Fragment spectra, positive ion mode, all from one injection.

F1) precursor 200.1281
82.0653:105[C5H8N+] 128.0706:999[C6H10NO2+ loss of C4H8O] 131.0189:28 131.0554:15 149.0658:13 154.0350:41 154.1227:46[C9H16NO+ loss of CH2O2] 156.0504:19 159.0135:10 159.0501:61 177.0242:40 177.0606:59 182.0297:36 200.1279:111[C10H18NO3+ (precursor)]
-> Likely formula C10H17NO3 ([M+H]+, ion C10H18NO3+). A better scan would help confirm this. Observed at 25 s.
Structure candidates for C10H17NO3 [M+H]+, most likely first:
- 0.15 CCC(=O)CC1CCCC(C(=O)O)N1 (in silico)
- 0.85 something else

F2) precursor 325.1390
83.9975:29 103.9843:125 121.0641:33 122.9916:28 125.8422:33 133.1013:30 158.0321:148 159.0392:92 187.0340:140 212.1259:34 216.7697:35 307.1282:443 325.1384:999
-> Losses from the precursor: H2O to 307.1282. By mass alone: 133.1013 C10H13+. Observed at 206 s.

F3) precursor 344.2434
79.0543:739[C6H7+] 81.0699:795[C6H9+] 83.0492:307[C5H7O+] 83.0856:241[C6H11+] 91.0541:627[C7H7+] 93.0699:980[C7H9+] 95.0490:481[C6H7O+] 95.0855:813[C7H11+] 97.1012:643[C7H13+] 105.0698:622[C8H9+] 107.0491:331[C7H7O+] 107.0854:847[C8H11+] 109.0647:327[C7H9O+] 109.1011:659[C8H13+] 117.0699:340[C9H9+] 119.0854:742[C9H11+] 121.0648:240[C8H9O+] 121.1011:812[C9H13+] 123.0803:475[C8H11O+] 125.0959:782[C8H13O+] 131.0854:623[C10H11+] 133.1010:427[C10H13+] 135.0802:617[C9H11O+] 137.0960:682[C9H13O+] 145.1011:442[C11H13+] 147.0803:244[C10H11O+] 149.0960:332[C10H13O+] 159.1166:244[C12H15+] 161.0960:247[C11H13O+] 167.1067:314[C10H15O2+] 171.1168:227[C13H15+] 173.1324:250[C13H17+] 189.1120:380[C9H17O4+] 233.1534:606[C15H21O2+] 273.1845:702[C18H25O2+ loss of H9NO3] 291.1953:999[C18H27O3+ loss of 2 H2O + NH3]
-> A weak lead: FA 18:3;O3, C18H30O5, [M+NH4]+. Observed at 212 s.

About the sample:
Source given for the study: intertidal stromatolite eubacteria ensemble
MS platform: Q Exactive
Preparation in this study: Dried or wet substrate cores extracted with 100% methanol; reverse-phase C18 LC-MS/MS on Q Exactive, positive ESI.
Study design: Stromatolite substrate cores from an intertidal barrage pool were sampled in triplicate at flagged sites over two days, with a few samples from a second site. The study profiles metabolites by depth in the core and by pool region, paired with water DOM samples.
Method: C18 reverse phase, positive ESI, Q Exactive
Time: day 2
Material: stromatolite substrate core
Extract: methanol (100%)
Core depth: middle
Setting: Middle of pool
Dataset: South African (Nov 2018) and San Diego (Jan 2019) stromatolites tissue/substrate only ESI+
